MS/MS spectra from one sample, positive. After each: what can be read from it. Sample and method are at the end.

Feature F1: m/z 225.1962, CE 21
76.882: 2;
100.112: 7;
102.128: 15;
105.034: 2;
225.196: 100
C13H25N2O+; most likely C13H24N2O as [M+H]+. No structure assigned. Estimated probability 0.78. Observed at 171 s.
Peak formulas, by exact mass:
- 100.112 C6H14N+
- 102.128 C6H16N+
- 105.034 C7H5O+
- 225.196 C13H25N2O+ (precursor)
Candidates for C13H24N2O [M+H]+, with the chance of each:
- 0.48 Dicyclohexylurea, O=C(NC1CCCCC1)NC1CCCCC1
- 0.52 not listed

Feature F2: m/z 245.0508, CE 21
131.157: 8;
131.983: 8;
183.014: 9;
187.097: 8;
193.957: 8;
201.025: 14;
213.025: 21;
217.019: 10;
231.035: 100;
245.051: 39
Formula candidates: C10H14ClN2OS+ 0.57; C9H14N2O2PS+ 0.19. Top candidate: [M+H]+ of C10H13ClN2OS. If C10H14ClN2OS+: assigned ions: 231.035 C9H12ClN2OS+, 217.019 C8H10ClN2OS+, 213.025 C9H10ClN2S+, 201.025 C8H10ClN2S+. Losses from the precursor: CH4O to 213.025. Observed at 171 s.

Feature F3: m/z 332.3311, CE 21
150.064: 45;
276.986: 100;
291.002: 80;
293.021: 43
Ion formula probably C23H42N+. Some main peaks are unassigned, so the spectrum may be mixed. Observed at 171 s.

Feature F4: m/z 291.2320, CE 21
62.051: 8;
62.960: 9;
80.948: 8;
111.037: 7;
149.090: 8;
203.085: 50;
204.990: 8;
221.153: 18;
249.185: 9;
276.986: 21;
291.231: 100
Ion formula probably C19H31O2+. This scan alone may not settle the call. The spectrum may be mixed. Observed at 171 s.

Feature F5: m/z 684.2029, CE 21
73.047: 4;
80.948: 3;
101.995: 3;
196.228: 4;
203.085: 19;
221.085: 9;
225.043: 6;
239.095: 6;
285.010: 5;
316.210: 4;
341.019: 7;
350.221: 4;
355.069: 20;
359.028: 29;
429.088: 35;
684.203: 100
Reads as siloxane background ion. Estimated probability 0.95. Observed at 172 s.

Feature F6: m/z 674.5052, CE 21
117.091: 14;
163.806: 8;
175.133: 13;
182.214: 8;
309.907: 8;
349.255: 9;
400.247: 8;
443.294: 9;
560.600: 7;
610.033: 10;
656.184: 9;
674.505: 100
Composition C33H72NO12+; not identified further. This scan alone may not settle the call. Observed at 172 s.

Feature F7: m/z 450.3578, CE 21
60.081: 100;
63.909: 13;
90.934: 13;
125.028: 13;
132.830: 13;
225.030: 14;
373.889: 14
Ion formula probably C27H48NO4+. Estimated probability 0.68. Observed at 173 s.
Peak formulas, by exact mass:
- 60.081 C3H10N+

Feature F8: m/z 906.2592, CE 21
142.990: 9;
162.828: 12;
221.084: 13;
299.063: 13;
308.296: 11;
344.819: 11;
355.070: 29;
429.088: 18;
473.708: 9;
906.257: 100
Reads as siloxane background ion. This scan alone may not settle the call. Estimated probability 0.93. Observed at 173 s.

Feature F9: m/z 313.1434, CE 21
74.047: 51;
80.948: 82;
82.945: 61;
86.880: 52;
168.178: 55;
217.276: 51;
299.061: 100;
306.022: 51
Ion formula probably C19H21O4+. This scan alone may not settle the call. Some main peaks are unassigned, so the spectrum may be mixed. Observed at 174 s.

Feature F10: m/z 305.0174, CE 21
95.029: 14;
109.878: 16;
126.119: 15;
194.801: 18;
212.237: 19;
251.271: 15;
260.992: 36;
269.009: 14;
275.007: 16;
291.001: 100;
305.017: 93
Formula candidates: C7H13O11S+ 0.13. The spectrum may be mixed. Observed at 174 s.

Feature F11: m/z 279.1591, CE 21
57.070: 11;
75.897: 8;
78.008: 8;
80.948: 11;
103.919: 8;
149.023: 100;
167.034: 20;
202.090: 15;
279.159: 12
Tentatively MEHP, CCCCC(CC)COC(=O)c1ccccc1C(=O)O (C16H22O4, [M+H]+). Estimated probability 0.64. Observed at 175 s.
Peak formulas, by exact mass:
- 57.070 C4H9+
- 149.023 C8H5O3+
- 167.034 C8H7O4+
- 279.159 C16H23O4+ (precursor)
Candidates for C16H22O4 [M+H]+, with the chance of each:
- 0.64 MEHP, CCCCC(CC)COC(=O)c1ccccc1C(=O)O
- 0.04 Octyl hydrogen phthalate, CCCCCCCCOC(=O)c1ccccc1C(=O)O
- 0.32 not listed

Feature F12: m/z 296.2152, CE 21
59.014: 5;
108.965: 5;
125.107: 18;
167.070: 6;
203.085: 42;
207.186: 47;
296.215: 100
Unassigned. Observed at 175 s.

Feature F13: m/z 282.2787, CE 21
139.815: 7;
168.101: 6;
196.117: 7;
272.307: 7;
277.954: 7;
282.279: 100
Composition C18H36NO+; not identified further. This scan alone may not settle the call. Observed at 175 s.

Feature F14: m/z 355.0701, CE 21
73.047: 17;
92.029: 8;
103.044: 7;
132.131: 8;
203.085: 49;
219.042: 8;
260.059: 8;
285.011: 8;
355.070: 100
Reads as siloxane background ion. Estimated probability 0.95. Observed at 175 s.

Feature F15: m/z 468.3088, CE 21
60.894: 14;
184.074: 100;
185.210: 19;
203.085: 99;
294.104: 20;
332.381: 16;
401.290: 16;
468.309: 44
Ion formula probably C22H47NO7P+. Observed at 175 s.

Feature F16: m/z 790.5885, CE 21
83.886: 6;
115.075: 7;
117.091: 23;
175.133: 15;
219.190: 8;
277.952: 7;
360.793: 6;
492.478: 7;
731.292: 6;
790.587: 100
Likely CC(O)COC(C)COC(C)COC(C)COC(C)COC(C)COC(C)COC(C)COC(C)COC(C)COC(C)COC(C)COC(C)CO (C39H80O14, [M+NH4]+). Class: Organooxygen compounds. This scan alone may not settle the call. Estimated probability 0.71. Observed at 176 s.
Peak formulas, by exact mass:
- 115.075 C6H11O2+
- 117.091 C6H13O2+
- 175.133 C9H19O3+
- 790.587 C39H84NO14+ (precursor)
Candidates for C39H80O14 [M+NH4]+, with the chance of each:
- 0.71 CC(O)COC(C)COC(C)COC(C)COC(C)COC(C)COC(C)COC(C)COC(C)COC(C)COC(C)COC(C)COC(C)CO
- 0.29 not listed

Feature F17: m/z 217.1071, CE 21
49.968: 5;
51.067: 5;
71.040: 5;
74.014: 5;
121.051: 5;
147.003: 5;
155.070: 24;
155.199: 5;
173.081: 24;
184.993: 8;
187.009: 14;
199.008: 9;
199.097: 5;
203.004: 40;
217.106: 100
No confident match or formula. The spectrum may be mixed. Observed at 176 s.

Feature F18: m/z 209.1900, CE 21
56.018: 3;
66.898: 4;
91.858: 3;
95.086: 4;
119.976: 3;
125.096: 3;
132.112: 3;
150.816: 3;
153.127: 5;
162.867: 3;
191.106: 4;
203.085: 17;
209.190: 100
Composition C14H25O+; not identified further. This scan alone may not settle the call. The spectrum may be mixed. Observed at 176 s.

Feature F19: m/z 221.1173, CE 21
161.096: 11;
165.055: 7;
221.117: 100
Composition C13H17O3+; not identified further. This scan alone may not settle the call. Estimated probability 0.97. Observed at 176 s.
Peak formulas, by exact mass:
- 161.096 C11H13O+ loss of C2H4O2
- 165.055 C9H9O3+ loss of C4H8
- 221.117 C13H17O3+ (precursor)
Candidates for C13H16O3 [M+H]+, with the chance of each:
- 0.08 1-butyl-4-oxatricyclo[5.2.1.02,6]dec-8-ene-3,5-dione, CCCCC12C=CC(C1)C1C(=O)OC(=O)C12
- 0.04 CC(C)CC12C=CC(C1)C1C(=O)OC(=O)C12
- 0.88 not listed

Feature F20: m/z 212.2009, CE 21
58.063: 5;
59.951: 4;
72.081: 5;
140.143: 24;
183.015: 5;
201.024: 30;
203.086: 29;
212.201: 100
Ion formula probably C13H26NO+. Observed at 176 s.

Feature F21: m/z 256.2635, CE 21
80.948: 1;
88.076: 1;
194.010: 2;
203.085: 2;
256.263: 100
Composition C16H34NO+; not identified further. This scan alone may not settle the call. Observed at 176 s.

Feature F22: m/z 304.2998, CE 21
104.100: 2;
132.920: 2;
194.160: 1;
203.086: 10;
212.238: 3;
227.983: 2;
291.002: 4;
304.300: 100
Ion formula probably C21H38N+. Observed at 177 s.

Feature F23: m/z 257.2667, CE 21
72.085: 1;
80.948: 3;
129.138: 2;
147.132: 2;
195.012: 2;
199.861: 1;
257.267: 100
Ion formula probably C16H34NO+. The selected precursor is its M+1 isotope peak. Observed at 177 s.

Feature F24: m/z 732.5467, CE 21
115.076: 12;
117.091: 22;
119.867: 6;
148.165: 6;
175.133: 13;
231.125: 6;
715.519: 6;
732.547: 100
Ion formula probably C36H78NO13+. Class: Organooxygen compounds. Estimated probability 0.87. Observed at 177 s.
Peak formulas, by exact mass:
- 115.076 C6H11O2+
- 117.091 C6H13O2+
- 175.133 C9H19O3+
- 231.125 C14H17NO2+•
- 715.519 C36H75O13+ loss of NH3
- 732.547 C36H78NO13+ (precursor)

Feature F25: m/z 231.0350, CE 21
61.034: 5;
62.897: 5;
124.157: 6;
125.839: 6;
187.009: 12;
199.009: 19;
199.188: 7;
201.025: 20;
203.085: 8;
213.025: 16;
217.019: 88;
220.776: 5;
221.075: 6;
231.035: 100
Reads as metal adduct ion. Estimated probability 0.51. Observed at 177 s.

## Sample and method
Organism: Homo sapiens; human cytomegalovirus
Acquired on: Thermo Orbitrap Exploris 240
Sample: time: 72 hours post infection; treatment: HCMV infection with phosphonoacetic acid; dose: 100 ug/mL; material: cultured primary fibroblast cells; method: positive mode, reversed phase C18; strain: primary human foreskin fibroblasts (HFF)
Title: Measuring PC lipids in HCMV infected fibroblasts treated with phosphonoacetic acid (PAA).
